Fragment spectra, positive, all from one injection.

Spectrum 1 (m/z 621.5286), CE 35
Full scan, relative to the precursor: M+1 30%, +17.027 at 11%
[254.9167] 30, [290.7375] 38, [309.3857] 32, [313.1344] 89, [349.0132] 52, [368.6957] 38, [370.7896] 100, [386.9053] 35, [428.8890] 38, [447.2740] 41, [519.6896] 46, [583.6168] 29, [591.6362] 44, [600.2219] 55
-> Reads as inorganic or metal-containing ion. Elutes at 5.2 min.

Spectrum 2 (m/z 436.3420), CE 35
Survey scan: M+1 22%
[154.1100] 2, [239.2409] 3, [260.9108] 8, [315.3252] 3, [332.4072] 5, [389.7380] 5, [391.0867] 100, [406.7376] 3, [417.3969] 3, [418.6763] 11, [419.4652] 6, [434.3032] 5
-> Tentative composition C26H46NO4+. Some main peaks are unassigned, so the spectrum may be mixed. Elutes at 5.3 min.

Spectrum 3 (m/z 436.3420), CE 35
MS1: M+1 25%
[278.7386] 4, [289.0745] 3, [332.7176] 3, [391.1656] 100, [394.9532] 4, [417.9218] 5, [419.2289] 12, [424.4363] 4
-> Tentative composition C26H46NO4+. Some main peaks are unassigned, so the spectrum may be mixed. Elutes at 5.3 min.

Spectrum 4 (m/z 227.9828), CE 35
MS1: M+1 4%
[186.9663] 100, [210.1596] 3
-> Reads as inorganic or metal-containing ion. Elutes at 5.8 min.

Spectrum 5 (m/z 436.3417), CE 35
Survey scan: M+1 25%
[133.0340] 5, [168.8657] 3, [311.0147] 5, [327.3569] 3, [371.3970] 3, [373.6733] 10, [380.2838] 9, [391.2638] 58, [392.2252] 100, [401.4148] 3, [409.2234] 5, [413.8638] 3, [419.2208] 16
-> Tentative composition C26H46NO4+. Some main peaks are unassigned, so the spectrum may be mixed. Elutes at 6.0 min.

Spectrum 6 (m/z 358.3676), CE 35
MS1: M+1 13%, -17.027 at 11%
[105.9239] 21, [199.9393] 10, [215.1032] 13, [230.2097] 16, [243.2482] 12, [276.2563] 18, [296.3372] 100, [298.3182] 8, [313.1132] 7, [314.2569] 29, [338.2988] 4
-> Tentative composition C22H48NO2+. Some main peaks are unassigned, so the spectrum may be mixed. Elutes at 6.1 min.

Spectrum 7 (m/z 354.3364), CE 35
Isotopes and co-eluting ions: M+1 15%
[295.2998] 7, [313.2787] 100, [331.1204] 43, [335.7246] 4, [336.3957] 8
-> Tentative composition C22H44NO2+. Some main peaks are unassigned, so the spectrum may be mixed. Elutes at 6.2 min.

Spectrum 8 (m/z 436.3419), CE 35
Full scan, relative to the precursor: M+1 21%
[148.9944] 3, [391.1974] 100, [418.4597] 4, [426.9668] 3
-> Tentative composition C26H46NO4+. Some main peaks are unassigned, so the spectrum may be mixed. Elutes at 6.3 min.

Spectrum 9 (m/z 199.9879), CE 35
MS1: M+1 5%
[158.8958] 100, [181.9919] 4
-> Reads as inorganic or metal-containing ion. Elutes at 6.3 min.

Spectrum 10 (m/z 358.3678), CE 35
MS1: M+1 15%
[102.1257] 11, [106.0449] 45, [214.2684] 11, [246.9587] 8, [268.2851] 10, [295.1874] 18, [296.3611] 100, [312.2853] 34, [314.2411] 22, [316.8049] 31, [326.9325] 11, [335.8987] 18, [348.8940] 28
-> Tentative composition C22H48NO2+. Some main peaks are unassigned, so the spectrum may be mixed. Elutes at 6.5 min.

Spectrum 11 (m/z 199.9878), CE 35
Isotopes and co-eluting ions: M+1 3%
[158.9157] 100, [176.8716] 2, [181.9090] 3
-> Reads as inorganic or metal-containing ion. Elutes at 6.8 min.

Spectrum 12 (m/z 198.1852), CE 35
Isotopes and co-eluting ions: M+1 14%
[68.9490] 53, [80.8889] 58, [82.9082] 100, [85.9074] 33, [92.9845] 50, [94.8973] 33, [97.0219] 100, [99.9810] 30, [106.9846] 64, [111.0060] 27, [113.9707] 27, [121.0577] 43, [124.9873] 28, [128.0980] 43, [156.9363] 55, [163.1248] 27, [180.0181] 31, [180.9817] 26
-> Tentative composition C12H24NO+. Some main peaks are unassigned, so the spectrum may be mixed. Elutes at 6.8 min.

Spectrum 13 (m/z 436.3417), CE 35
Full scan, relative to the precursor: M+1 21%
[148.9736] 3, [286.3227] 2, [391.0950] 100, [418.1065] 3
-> Tentative composition C26H46NO4+. Some main peaks are unassigned, so the spectrum may be mixed. Elutes at 6.8 min.

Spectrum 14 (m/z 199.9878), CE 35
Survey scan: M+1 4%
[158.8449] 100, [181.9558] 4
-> Reads as inorganic or metal-containing ion. This scan alone may not settle the call. Elutes at 6.8 min.

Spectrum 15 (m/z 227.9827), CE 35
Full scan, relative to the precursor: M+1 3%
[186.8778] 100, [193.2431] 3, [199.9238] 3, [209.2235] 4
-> Reads as inorganic or metal-containing ion. Elutes at 6.8 min.

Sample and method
Acquired on: LTQ-FT (Thermo Fisher Scientific)
This injection: blank injection
Study: LC-MS analysis of parsley
